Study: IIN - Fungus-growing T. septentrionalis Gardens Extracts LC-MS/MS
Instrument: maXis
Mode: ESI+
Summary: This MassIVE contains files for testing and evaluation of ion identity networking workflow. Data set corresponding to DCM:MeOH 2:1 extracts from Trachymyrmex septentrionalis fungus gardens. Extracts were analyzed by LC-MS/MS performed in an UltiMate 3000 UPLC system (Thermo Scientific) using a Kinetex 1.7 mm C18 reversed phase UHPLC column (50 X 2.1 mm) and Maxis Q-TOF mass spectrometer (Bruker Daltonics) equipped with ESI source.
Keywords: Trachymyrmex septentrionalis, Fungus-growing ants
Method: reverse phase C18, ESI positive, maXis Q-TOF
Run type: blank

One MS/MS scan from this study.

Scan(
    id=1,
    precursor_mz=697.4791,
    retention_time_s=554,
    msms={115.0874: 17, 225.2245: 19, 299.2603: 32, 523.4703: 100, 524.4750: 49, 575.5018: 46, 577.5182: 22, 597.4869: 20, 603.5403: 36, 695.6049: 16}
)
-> Tentatively the lipid PA 34:1 (C37H71O8P, [M+Na]+). Confidence 0.57.
